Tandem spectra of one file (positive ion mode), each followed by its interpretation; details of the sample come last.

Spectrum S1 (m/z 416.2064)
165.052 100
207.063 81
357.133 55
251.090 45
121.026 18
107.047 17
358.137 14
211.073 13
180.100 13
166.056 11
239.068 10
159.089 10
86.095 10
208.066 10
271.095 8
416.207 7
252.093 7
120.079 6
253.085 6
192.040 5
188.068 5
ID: Neutral losses: C3H9N to 357.133. Fragments: 357.133 C20H21O6+, 251.090 C13H15O5+, 207.063 C11H11O4+, 165.052 C9H9O3+. Tentative composition C23H30NO6+. Retention 3.2 min.

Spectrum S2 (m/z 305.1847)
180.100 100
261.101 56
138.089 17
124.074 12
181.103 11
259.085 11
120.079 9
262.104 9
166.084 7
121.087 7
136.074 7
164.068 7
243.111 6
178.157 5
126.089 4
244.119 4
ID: The ion is C17H25N2O3+. A better scan would help confirm this. Retention 3.2 min.

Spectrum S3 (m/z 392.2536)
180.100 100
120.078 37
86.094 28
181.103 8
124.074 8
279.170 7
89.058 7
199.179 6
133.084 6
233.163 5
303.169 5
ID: Fragments: 180.100 C10H14NO2+, 86.094 C5H12N+. [M+H]+ of C21H33N3O4; a weak lead is Leu-Ile-Phe, CCC(C)C(NC(=O)C(N)CC(C)C)C(=O)NC(Cc1ccccc1)C(=O)O or something close to it. Class: Polypeptides. Retention 3.3 min.

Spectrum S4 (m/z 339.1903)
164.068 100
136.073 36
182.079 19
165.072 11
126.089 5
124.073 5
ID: Formula candidates: C17H27N2O5+ (95% of fragment height). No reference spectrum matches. Retention 3.3 min.

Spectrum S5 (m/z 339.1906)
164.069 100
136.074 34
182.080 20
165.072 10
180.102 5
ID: Formula candidates: C17H27N2O5+ (88% of fragment height). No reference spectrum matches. Retention 3.3 min.

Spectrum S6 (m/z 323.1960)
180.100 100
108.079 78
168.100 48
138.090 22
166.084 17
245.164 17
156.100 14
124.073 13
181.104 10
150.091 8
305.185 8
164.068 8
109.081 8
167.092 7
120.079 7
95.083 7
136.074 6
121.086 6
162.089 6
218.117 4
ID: Tentative composition C17H27N2O4+. Retention 3.4 min.

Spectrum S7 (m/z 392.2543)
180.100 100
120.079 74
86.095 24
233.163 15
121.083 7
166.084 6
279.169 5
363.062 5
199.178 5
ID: Fragment formulas: 233.163 C14H21N2O+, 180.100 C10H14NO2+, 86.095 C5H12N+. [M+H]+ of C21H33N3O4; a weak lead is Leu-Ile-Phe, CCC(C)C(NC(=O)C(N)CC(C)C)C(=O)NC(Cc1ccccc1)C(=O)O or something close to it. Retention 3.4 min.

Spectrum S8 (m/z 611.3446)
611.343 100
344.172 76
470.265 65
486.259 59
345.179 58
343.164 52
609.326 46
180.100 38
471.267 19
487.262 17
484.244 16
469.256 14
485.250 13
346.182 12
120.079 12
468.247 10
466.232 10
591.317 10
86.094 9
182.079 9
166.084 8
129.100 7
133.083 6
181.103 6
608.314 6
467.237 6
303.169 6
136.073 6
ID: C33H47N4O7+; most likely C33H46N4O7 as [M+H]+. No structure assigned. A better scan would help confirm this. Retention 3.4 min.

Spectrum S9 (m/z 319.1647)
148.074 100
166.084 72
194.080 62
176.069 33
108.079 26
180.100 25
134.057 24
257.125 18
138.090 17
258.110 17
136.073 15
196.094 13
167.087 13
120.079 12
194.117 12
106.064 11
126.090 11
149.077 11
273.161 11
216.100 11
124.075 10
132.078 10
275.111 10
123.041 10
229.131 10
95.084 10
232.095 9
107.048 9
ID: C17H23N2O4+; most likely C17H22N2O4 as [M+H]+. No structure assigned. Retention 3.4 min.

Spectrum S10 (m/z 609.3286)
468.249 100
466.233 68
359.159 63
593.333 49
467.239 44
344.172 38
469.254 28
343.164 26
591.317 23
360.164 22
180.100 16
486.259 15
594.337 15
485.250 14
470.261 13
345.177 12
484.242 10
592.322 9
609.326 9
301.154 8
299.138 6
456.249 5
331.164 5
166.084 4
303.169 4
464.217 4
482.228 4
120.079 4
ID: Neutral losses: H2O to 591.317. C33H45N4O7+; most likely C33H44N4O7 as [M+H]+. No structure assigned. Class: Tetrapyrroles and derivatives. A better scan would help confirm this. Retention 3.5 min.

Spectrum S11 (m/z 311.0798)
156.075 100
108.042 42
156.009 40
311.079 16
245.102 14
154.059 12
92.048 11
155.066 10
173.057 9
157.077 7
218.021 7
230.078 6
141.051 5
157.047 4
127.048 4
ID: Main product ions: 245.102 C12H13N4O2+, 156.075 C6H10N3O2+, 156.009 C6H6NO2S+, 108.042 C6H6NO+. [M+H]+ of C12H14N4O4S, probably Sulfadimethoxine, COc1cc(NS(=O)(=O)c2ccc(N)cc2)nc(OC)n1. Retention 3.5 min.
Chance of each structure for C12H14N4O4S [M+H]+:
- Sulfadimethoxine, COc1cc(NS(=O)(=O)c2ccc(N)cc2)nc(OC)n1, p=0.79
- sulphamoprine, COc1cc(OC)nc(NS(=O)(=O)c2ccc(N)cc2)n1, p=0.09
- Sulfadoxine, COc1ncnc(NS(=O)(=O)c2ccc(N)cc2)c1OC, p=0.05
- something else, p=0.07

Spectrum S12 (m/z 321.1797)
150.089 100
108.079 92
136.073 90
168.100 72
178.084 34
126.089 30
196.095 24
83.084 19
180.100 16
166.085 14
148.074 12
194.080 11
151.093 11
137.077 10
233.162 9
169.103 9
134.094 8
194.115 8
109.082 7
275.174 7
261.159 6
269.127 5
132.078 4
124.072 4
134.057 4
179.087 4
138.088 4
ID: Main product ions: 150.089 C9H12NO+, 108.079 C7H10N+. C17H25N2O4+; most likely C17H24N2O4 as [M+H]+. No structure assigned. Retention 3.5 min.

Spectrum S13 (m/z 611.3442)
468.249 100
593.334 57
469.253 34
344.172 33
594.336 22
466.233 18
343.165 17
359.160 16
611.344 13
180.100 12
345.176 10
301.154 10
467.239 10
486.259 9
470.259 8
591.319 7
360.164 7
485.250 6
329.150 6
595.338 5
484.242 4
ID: Neutral losses: H2O to 593.334. Tentative composition C33H47N4O7+. This ion alone may not settle the call. Retention 3.5 min.

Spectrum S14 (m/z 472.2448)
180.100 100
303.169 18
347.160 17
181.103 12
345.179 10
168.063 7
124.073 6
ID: Formula candidates: C23H39NO7P+ (91% of fragment height). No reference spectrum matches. Retention 3.6 min.

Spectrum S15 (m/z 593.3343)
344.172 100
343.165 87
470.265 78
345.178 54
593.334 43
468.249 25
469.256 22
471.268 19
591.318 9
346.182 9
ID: C33H45N4O6+; most likely C33H44N4O6 as [M+H]+. No structure assigned. Class: Tetrapyrroles and derivatives. A better scan would help confirm this. Retention 3.6 min.
Chance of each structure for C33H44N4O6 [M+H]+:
- CCC1=C(C)C(=O)NC1CC1=NC(=Cc2[nH]c(CC3NC(=O)C(CC)C3C)c(C)c2CCC(=O)O)C(CCC(=O)O)=C1C (in silico), p=0.10
- CCC=C(C)C(Cc1[nH]c(C=C2N=C(CC3NC(=O)C(C)=C3CC)C(C)=C2CCC(=O)O)c(CCC(=O)O)c1C)NC=O, p=0.03
- something else, p=0.87

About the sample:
Species: Homo sapiens
Instrument: maXis
Study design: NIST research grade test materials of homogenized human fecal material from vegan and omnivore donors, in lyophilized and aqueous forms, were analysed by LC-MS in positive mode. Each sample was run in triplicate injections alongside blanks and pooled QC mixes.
Material: homogenized human fecal material
Method: positive polarity, maXis Q-TOF
Study: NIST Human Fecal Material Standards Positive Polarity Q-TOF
